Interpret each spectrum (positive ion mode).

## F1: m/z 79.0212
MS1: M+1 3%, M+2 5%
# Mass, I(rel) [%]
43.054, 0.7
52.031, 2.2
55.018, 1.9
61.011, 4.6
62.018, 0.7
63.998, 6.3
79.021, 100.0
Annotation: [M+H]+ of C2H6OS, probably Dimethyl sulfoxide, C[S+](C)[O-]. Class: Sulfoxides. Elutes at 171 s. CE 30.
Ranked candidates for C2H6OS [M+H]+: Dimethyl sulfoxide, C[S+](C)[O-] (84%) | 2-Mercaptoethanol, OCCS (9%) | none of these (7%)
Annotated peaks: 79.021: precursor | 61.011: C2H5S+ loss of H2O

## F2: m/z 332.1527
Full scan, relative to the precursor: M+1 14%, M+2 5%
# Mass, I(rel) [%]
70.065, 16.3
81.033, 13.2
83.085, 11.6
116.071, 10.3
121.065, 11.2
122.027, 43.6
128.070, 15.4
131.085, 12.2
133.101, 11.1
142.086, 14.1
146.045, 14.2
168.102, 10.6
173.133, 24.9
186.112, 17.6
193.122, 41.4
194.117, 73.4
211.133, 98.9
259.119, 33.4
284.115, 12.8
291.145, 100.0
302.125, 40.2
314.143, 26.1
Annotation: Losses from the precursor: H2O to 314.143. Small ions: 173.133 C13H17+, 133.101 C10H13+, 131.085 C10H11+, 128.070 C6H10NO2+, 121.065 C8H9O+, 116.071 C5H10NO2+, 83.085 C6H11+, 81.033 C5H5O+, 70.065 C4H8N+. No confident formula. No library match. Elutes at 171 s. CE 30.

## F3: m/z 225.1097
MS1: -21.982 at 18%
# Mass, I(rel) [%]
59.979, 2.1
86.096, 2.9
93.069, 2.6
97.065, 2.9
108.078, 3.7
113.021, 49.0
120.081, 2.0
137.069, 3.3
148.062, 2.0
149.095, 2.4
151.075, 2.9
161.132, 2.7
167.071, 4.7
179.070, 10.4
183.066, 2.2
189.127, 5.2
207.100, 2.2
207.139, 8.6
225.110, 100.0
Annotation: Small ions: 167.071 C9H11O3+, 97.065 C6H9O+, 93.069 C7H9+, 86.096 C5H12N+. No confident formula. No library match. Elutes at 170 s. CE 30.

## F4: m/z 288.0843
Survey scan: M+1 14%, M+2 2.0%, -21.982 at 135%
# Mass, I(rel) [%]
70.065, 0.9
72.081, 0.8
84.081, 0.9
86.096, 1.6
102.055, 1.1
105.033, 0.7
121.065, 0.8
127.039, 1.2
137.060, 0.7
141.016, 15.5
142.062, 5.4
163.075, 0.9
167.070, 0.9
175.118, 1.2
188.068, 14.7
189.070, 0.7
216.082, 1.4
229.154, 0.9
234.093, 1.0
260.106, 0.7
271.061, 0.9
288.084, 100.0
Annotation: [M+Na]+ of C13H15NO5; best candidate, uncertain: N-succinyl-phenylalanine, O=C(O)CCC(=O)NC(Cc1ccccc1)C(=O)O. Class: Carboxylic acids and derivatives. Another ion of the same compound would help confirm this. Elutes at 170 s. CE 30.
Annotated peaks: 288.084: precursor | 188.068: C9H11NNaO2+ | 167.070: C9H11O3+ | 163.075: C10H11O2+ | 142.062: C8H9NNa+ | 141.016: C4H6NaO4+ | 137.060: C8H9O2+ | 127.039: C6H7O3+ | 121.065: C8H9O+ | 105.033: C7H5O+ | 102.055: C4H8NO2+ | 86.096: C5H12N+ | 84.081: C5H10N+ | 72.081: C4H10N+ | 70.065: C4H8N+

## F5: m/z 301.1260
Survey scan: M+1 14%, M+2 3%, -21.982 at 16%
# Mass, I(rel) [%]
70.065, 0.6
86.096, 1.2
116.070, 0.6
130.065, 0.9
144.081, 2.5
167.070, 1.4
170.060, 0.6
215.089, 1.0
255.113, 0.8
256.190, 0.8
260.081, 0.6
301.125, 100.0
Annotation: Small ions: 144.081 C10H10N+, 130.065 C9H8N+, 116.070 C5H10NO2+, 86.096 C5H12N+, 70.065 C4H8N+. No confident formula. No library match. Elutes at 171 s. CE 30.

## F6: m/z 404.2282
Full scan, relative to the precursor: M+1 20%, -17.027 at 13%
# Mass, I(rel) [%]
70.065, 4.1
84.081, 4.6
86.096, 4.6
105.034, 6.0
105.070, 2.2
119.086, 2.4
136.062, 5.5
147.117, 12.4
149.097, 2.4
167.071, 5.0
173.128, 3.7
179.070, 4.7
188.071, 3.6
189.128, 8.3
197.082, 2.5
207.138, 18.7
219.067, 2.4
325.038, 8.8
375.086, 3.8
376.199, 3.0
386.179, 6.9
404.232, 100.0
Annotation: Small ions: 173.128 C8H17N2O2+, 147.117 C11H15+, 136.062 C5H6N5+, 119.086 C9H11+, 105.070 C8H9+, 86.096 C5H12N+, 84.081 C5H10N+, 70.065 C4H8N+. No confident formula. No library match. Elutes at 172 s. CE 30.

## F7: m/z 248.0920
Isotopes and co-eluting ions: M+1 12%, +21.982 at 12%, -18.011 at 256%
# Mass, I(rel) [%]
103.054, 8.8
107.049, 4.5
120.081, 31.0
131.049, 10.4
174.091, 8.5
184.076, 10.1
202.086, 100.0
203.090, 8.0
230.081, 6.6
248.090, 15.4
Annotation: [M+H-H2O]+ of C13H15NO5; best candidate, uncertain: N-succinyl-phenylalanine, O=C(O)CCC(=O)NC(Cc1ccccc1)C(=O)O. Elutes at 170 s. CE 30.
Ranked candidates: N-succinyl-phenylalanine, O=C(O)CCC(=O)NC(Cc1ccccc1)C(=O)O as [M+H-H2O]+ (53%) | 2-(2,5-dioxopyrrolidin-1-yl)-3-phenylpropanoic acid, O=C(O)C(Cc1ccccc1)N1C(=O)CCC1=O as [M+H]+ (10%) | none of these (37%)
Annotated peaks: 248.090: precursor | 230.081: C13H12NO3+ loss of H2O | 202.086: C12H12NO2+ loss of CH2O2 | 184.076: C12H10NO+ loss of CH2O2 + H2O | 174.091: C11H12NO+ loss of C2H2O3 | 131.049: C9H7O+ | 120.081: C8H10N+ | 107.049: C7H7O+ | 103.054: C8H7+

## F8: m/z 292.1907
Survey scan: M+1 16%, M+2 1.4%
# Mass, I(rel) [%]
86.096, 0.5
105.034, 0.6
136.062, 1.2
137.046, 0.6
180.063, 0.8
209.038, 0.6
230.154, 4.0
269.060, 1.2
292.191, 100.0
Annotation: Small ions: 86.096 C5H12N+. No confident formula. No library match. Elutes at 171 s. CE 30.

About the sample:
Organism or sample type: Medicago sativa (alfalfa silage)
MS platform: Thermo Orbitrap Exploris 120
Treatment: no inoculation (water spray control)
Material: alfalfa silage
Method: positive mode
This injection: chromatography: Reversed phase; Phenomenex Kinetex HILIC (50 x 2.1 mm, 2.6 μm); factor: No inoculation; sample source: CK Silage
Dataset: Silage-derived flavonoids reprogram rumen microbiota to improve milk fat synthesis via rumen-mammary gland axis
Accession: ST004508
